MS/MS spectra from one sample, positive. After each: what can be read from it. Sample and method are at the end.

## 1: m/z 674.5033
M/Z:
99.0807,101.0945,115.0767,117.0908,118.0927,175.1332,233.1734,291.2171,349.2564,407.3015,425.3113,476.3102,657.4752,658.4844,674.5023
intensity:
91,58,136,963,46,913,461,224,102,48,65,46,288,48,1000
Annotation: [M+NH4]+ of C33H68O12; a weak lead is PPG (11), CC(O)COC(C)COC(C)COC(C)COC(C)COC(C)COC(C)COC(C)COC(C)COC(C)COC(C)CO or something close to it. Class: Organooxygen compounds. It comes off at 284 s.
Peak formulas, by exact mass: 674.5023: C33H72NO12+ precursor | 657.4752: C33H69O12+ (NH3 lost) | 425.3113: C21H45O8+ | 349.2564: C18H37O6+ | 291.2171: C15H31O5+ | 233.1734: C12H25O4+ | 175.1332: C9H19O3+ | 117.0908: C6H13O2+ | 99.0807: C6H11O+
Chance of each structure for C33H68O12 [M+NH4]+: PPG (11), CC(O)COC(C)COC(C)COC(C)COC(C)COC(C)COC(C)COC(C)COC(C)COC(C)COC(C)CO, p=36% | not listed, p=64%

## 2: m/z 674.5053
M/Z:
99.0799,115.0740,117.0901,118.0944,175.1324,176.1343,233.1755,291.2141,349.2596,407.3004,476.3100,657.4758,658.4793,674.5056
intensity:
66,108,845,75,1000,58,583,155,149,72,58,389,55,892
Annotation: [M+NH4]+ of C33H68O12; a weak lead is PPG (11), CC(O)COC(C)COC(C)COC(C)COC(C)COC(C)COC(C)COC(C)COC(C)COC(C)COC(C)CO or something close to it. Class: Organooxygen compounds. It comes off at 284 s.
Peak formulas, by exact mass: 674.5056: C33H72NO12+ precursor | 657.4758: C33H69O12+ (NH3 lost) | 349.2596: C21H35NO3+• | 175.1324: C9H19O3+ | 117.0901: C6H13O2+ | 99.0799: C6H11O+
Chance of each structure for C33H68O12 [M+NH4]+: PPG (11), CC(O)COC(C)COC(C)COC(C)COC(C)COC(C)COC(C)COC(C)COC(C)COC(C)COC(C)CO, p=36% | not listed, p=64%

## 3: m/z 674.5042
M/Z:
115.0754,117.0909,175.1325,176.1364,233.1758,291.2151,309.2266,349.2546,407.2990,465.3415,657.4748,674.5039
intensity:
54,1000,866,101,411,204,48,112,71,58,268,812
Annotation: [M+NH4]+ of C33H68O12; a weak lead is PPG (11), CC(O)COC(C)COC(C)COC(C)COC(C)COC(C)COC(C)COC(C)COC(C)COC(C)COC(C)CO or something close to it. Class: Organooxygen compounds. It comes off at 285 s.
Peak formulas, by exact mass: 674.5039: C33H72NO12+ precursor | 657.4748: C33H69O12+ (NH3 lost) | 309.2266: C15H33O6+ | 291.2151: C15H31O5+ | 175.1325: C9H19O3+ | 117.0909: C6H13O2+ | 115.0754: C6H11O2+
Chance of each structure for C33H68O12 [M+NH4]+: PPG (11), CC(O)COC(C)COC(C)COC(C)COC(C)COC(C)COC(C)COC(C)COC(C)COC(C)COC(C)CO, p=36% | not listed, p=64%

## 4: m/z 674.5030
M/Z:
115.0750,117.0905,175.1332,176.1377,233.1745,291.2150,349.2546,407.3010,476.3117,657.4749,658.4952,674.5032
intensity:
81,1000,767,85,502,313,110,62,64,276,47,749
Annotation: [M+NH4]+ of C33H68O12; a weak lead is PPG (11), CC(O)COC(C)COC(C)COC(C)COC(C)COC(C)COC(C)COC(C)COC(C)COC(C)COC(C)CO or something close to it. Class: Organooxygen compounds. It comes off at 286 s.
Peak formulas, by exact mass: 674.5032: C33H72NO12+ precursor | 657.4749: C33H69O12+ (NH3 lost) | 291.2150: C15H31O5+ | 233.1745: C12H25O4+ | 175.1332: C9H19O3+ | 117.0905: C6H13O2+ | 115.0750: C6H11O2+
Chance of each structure for C33H68O12 [M+NH4]+: PPG (11), CC(O)COC(C)COC(C)COC(C)COC(C)COC(C)COC(C)COC(C)COC(C)COC(C)COC(C)CO, p=36% | not listed, p=64%

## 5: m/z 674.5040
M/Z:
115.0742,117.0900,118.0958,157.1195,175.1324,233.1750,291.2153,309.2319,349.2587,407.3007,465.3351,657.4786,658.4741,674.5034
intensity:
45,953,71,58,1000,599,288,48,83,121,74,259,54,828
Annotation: [M+NH4]+ of C33H68O12; a weak lead is PPG (11), CC(O)COC(C)COC(C)COC(C)COC(C)COC(C)COC(C)COC(C)COC(C)COC(C)COC(C)CO or something close to it. Class: Organooxygen compounds. It comes off at 287 s.
Peak formulas, by exact mass: 674.5034: C33H72NO12+ precursor | 658.4741: C32H68NO12+ (CH4 lost) | 657.4786: C33H69O12+ (NH3 lost) | 349.2587: C18H37O6+ | 291.2153: C15H31O5+ | 233.1750: C12H25O4+ | 175.1324: C9H19O3+ | 117.0900: C6H13O2+ | 115.0742: C6H11O2+
Chance of each structure for C33H68O12 [M+NH4]+: PPG (11), CC(O)COC(C)COC(C)COC(C)COC(C)COC(C)COC(C)COC(C)COC(C)COC(C)COC(C)CO, p=36% | not listed, p=64%

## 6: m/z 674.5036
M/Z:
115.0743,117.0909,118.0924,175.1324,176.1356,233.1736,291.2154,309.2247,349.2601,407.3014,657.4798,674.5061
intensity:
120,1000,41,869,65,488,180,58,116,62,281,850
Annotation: [M+NH4]+ of C33H68O12; a weak lead is PPG (11), CC(O)COC(C)COC(C)COC(C)COC(C)COC(C)COC(C)COC(C)COC(C)COC(C)COC(C)CO or something close to it. It comes off at 287 s.
Peak formulas, by exact mass: 674.5061: C33H72NO12+ precursor | 349.2601: C21H35NO3+• | 291.2154: C15H31O5+ | 233.1736: C12H25O4+ | 175.1324: C9H19O3+ | 117.0909: C6H13O2+ | 115.0743: C6H11O2+
Chance of each structure for C33H68O12 [M+NH4]+: PPG (11), CC(O)COC(C)COC(C)COC(C)COC(C)COC(C)COC(C)COC(C)COC(C)COC(C)COC(C)CO, p=36% | not listed, p=64%

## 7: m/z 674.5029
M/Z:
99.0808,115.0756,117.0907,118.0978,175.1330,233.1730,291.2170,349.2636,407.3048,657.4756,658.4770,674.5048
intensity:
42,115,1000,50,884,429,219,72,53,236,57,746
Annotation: Tentatively PPG (11), CC(O)COC(C)COC(C)COC(C)COC(C)COC(C)COC(C)COC(C)COC(C)COC(C)COC(C)CO (C33H68O12, [M+NH4]+). Class: Organooxygen compounds. It comes off at 288 s.
Peak formulas, by exact mass: 674.5048: C33H72NO12+ precursor | 657.4756: C33H69O12+ (NH3 lost) | 291.2170: C15H31O5+ | 175.1330: C9H19O3+ | 117.0907: C6H13O2+ | 115.0756: C6H11O2+ | 99.0808: C6H11O+
Chance of each structure for C33H68O12 [M+NH4]+: PPG (11), CC(O)COC(C)COC(C)COC(C)COC(C)COC(C)COC(C)COC(C)COC(C)COC(C)COC(C)CO, p=68% | not listed, p=32%

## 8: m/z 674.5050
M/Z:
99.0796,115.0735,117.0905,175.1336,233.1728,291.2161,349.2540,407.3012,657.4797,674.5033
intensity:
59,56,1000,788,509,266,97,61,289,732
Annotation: Ion formula C33H72NO12+; adduct and structure open. A better scan would help confirm this. It comes off at 288 s.

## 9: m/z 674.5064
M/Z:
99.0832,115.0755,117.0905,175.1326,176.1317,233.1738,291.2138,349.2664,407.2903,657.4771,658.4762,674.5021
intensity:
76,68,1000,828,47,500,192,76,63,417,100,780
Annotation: [M+NH4]+ of C33H68O12; a weak lead is PPG (11), CC(O)COC(C)COC(C)COC(C)COC(C)COC(C)COC(C)COC(C)COC(C)COC(C)COC(C)CO or something close to it. Class: Organooxygen compounds. It comes off at 289 s.
Peak formulas, by exact mass: 674.5021: C33H72NO12+ precursor | 657.4771: C33H69O12+ (NH3 lost) | 233.1738: C12H25O4+ | 175.1326: C9H19O3+ | 117.0905: C6H13O2+ | 115.0755: C6H11O2+
Chance of each structure for C33H68O12 [M+NH4]+: PPG (11), CC(O)COC(C)COC(C)COC(C)COC(C)COC(C)COC(C)COC(C)COC(C)COC(C)COC(C)CO, p=35% | not listed, p=65%

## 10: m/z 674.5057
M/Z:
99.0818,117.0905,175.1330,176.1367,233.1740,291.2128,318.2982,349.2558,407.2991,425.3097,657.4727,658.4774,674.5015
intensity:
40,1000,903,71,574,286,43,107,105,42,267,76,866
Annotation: [M+NH4]+ of C33H68O12; a weak lead is PPG (11), CC(O)COC(C)COC(C)COC(C)COC(C)COC(C)COC(C)COC(C)COC(C)COC(C)COC(C)CO or something close to it. Class: Organooxygen compounds. It comes off at 290 s.
Peak formulas, by exact mass: 674.5015: C33H72NO12+ precursor | 425.3097: C21H45O8+ | 318.2982: C18H40NO3+ | 233.1740: C12H25O4+ | 175.1330: C9H19O3+ | 117.0905: C6H13O2+
Chance of each structure for C33H68O12 [M+NH4]+: PPG (11), CC(O)COC(C)COC(C)COC(C)COC(C)COC(C)COC(C)COC(C)COC(C)COC(C)COC(C)CO, p=35% | not listed, p=65%

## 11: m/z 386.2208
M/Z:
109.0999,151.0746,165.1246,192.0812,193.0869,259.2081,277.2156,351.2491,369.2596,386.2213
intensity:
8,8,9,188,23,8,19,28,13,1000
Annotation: Ion formula probably C25H28N3O+. A better scan would help confirm this. It comes off at 290 s.
Peak formulas, by exact mass: 386.2213: C25H28N3O+ precursor | 192.0812: C14H10N+ | 109.0999: C8H13+
Chance of each structure for C25H27N3O [M+H]+: CCCCC1=NC2(CCCC2)C(=O)N1Cc1ccc(-c2ccccc2C#N)cc1, p=28% | not listed, p=72%

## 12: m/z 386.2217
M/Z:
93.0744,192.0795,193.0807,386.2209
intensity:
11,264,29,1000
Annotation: C25H28N3O+; most likely C25H27N3O as [M+H]+. No structure assigned. A better scan would help confirm this. It comes off at 291 s.
Peak formulas, by exact mass: 386.2209: C25H28N3O+ precursor | 192.0795: C14H10N+
Chance of each structure for C25H27N3O [M+H]+: CCCCC1=NC2(CCCC2)C(=O)N1Cc1ccc(-c2ccccc2C#N)cc1, p=36% | CCCCc1nc(C(C)C)cc(=O)n1Cc1ccc(-c2ccccc2C#N)cc1, p=4% | CCCCc1nc(C)c(CC)c(=O)n1Cc1ccc(-c2ccccc2C#N)cc1, p=3% | not listed, p=57%

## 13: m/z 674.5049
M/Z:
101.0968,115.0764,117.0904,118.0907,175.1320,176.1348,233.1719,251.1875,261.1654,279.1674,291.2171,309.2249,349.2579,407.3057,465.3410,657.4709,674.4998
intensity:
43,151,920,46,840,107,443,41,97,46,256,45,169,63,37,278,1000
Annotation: Tentatively PPG (11), CC(O)COC(C)COC(C)COC(C)COC(C)COC(C)COC(C)COC(C)COC(C)COC(C)COC(C)CO (C33H68O12, [M+NH4]+). A better scan would help confirm this. It comes off at 291 s.
Peak formulas, by exact mass: 674.4998: C33H72NO12+ precursor | 349.2579: C18H37O6+ | 291.2171: C15H31O5+ | 175.1320: C9H19O3+ | 117.0904: C6H13O2+ | 101.0968: C6H13O+
Chance of each structure for C33H68O12 [M+NH4]+: PPG (11), CC(O)COC(C)COC(C)COC(C)COC(C)COC(C)COC(C)COC(C)COC(C)COC(C)COC(C)CO, p=66% | not listed, p=34%

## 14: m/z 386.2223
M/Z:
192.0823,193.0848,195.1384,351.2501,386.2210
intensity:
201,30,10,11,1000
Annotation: Ion formula probably C25H28N3O+. A better scan would help confirm this. It comes off at 292 s.

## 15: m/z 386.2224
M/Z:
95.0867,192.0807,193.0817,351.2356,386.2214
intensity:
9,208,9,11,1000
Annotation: Tentatively CCCCC1=NC2(CCCC2)C(=O)N1Cc1ccc(-c2ccccc2C#N)cc1 (C25H27N3O, [M+H]+). It comes off at 292 s.
Peak formulas, by exact mass: 386.2214: C25H28N3O+ precursor | 192.0807: C14H10N+
Chance of each structure for C25H27N3O [M+H]+: CCCCC1=NC2(CCCC2)C(=O)N1Cc1ccc(-c2ccccc2C#N)cc1, p=64% | CCCCc1nc(CCC)cc(=O)n1Cc1ccc(-c2ccccc2C#N)cc1, p=5% | CCC(C)C1=NC2(CCCC2)C(=O)N1Cc1ccc(-c2ccccc2C#N)cc1, p=4% | CCCCc1nc(C(C)C)cc(=O)n1Cc1ccc(-c2ccccc2C#N)cc1, p=3% | not listed, p=24%

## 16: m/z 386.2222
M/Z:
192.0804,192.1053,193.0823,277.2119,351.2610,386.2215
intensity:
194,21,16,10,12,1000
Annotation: C25H28N3O+; most likely C25H27N3O as [M+H]+. No structure assigned. A better scan would help confirm this. It comes off at 293 s.
Peak formulas, by exact mass: 386.2215: C25H28N3O+ precursor | 192.0804: C14H10N+
Chance of each structure for C25H27N3O [M+H]+: CCCCC1=NC2(CCCC2)C(=O)N1Cc1ccc(-c2ccccc2C#N)cc1, p=36% | CCCCc1nc(C(C)C)cc(=O)n1Cc1ccc(-c2ccccc2C#N)cc1, p=4% | CCCCc1nc(C)c(CC)c(=O)n1Cc1ccc(-c2ccccc2C#N)cc1, p=3% | not listed, p=57%

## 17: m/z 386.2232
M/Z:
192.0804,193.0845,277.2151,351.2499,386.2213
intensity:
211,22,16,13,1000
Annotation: C25H28N3O+; most likely C25H27N3O as [M+H]+. No structure assigned. A better scan would help confirm this. It comes off at 293 s.
Peak formulas, by exact mass: 386.2213: C25H28N3O+ precursor | 192.0804: C14H10N+
Chance of each structure for C25H27N3O [M+H]+: CCCCC1=NC2(CCCC2)C(=O)N1Cc1ccc(-c2ccccc2C#N)cc1, p=36% | CCCCc1nc(C(C)C)cc(=O)n1Cc1ccc(-c2ccccc2C#N)cc1, p=4% | CCCCc1nc(C)c(CC)c(=O)n1Cc1ccc(-c2ccccc2C#N)cc1, p=3% | not listed, p=57%

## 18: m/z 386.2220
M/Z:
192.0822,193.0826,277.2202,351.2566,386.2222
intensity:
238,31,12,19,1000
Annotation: Ion formula probably C25H28N3O+. A better scan would help confirm this. It comes off at 294 s.

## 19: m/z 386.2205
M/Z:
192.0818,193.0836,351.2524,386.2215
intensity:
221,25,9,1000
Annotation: Ion formula probably C25H28N3O+. A better scan would help confirm this. It comes off at 294 s.

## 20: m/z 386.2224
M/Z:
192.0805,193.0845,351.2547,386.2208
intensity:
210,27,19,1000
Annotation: C25H28N3O+; most likely C25H27N3O as [M+H]+. No structure assigned. A better scan would help confirm this. It comes off at 295 s.
Peak formulas, by exact mass: 386.2208: C25H28N3O+ precursor | 192.0805: C14H10N+
Chance of each structure for C25H27N3O [M+H]+: CCCCC1=NC2(CCCC2)C(=O)N1Cc1ccc(-c2ccccc2C#N)cc1, p=36% | CCCCc1nc(C(C)C)cc(=O)n1Cc1ccc(-c2ccccc2C#N)cc1, p=4% | CCCCc1nc(C)c(CC)c(=O)n1Cc1ccc(-c2ccccc2C#N)cc1, p=3% | not listed, p=57%

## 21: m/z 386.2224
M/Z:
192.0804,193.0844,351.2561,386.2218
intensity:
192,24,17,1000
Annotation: C25H28N3O+; most likely C25H27N3O as [M+H]+. No structure assigned. A better scan would help confirm this. It comes off at 295 s.
Peak formulas, by exact mass: 386.2218: C25H28N3O+ precursor | 192.0804: C14H10N+
Chance of each structure for C25H27N3O [M+H]+: CCCCC1=NC2(CCCC2)C(=O)N1Cc1ccc(-c2ccccc2C#N)cc1, p=36% | CCCCc1nc(C(C)C)cc(=O)n1Cc1ccc(-c2ccccc2C#N)cc1, p=4% | CCCCc1nc(C)c(CC)c(=O)n1Cc1ccc(-c2ccccc2C#N)cc1, p=3% | not listed, p=57%

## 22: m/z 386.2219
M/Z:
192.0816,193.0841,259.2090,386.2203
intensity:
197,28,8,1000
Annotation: Ion formula probably C25H28N3O+. A better scan would help confirm this. It comes off at 296 s.

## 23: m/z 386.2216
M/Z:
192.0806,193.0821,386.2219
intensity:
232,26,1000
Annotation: Ion formula probably C25H28N3O+. It comes off at 296 s.
Peak formulas, by exact mass: 386.2219: C25H28N3O+ precursor | 192.0806: C14H10N+

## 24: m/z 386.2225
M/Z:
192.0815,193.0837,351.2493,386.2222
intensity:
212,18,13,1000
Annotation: Ion formula probably C25H28N3O+. A better scan would help confirm this. It comes off at 297 s.

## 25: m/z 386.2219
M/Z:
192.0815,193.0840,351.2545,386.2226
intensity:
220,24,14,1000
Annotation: Ion formula probably C25H28N3O+. A better scan would help confirm this. It comes off at 297 s.

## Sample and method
Source: Euphorbia hirta
MS platform: Maxis II q-TOF
Preparation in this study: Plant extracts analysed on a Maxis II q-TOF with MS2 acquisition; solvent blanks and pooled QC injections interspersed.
Data set: Various plant parts
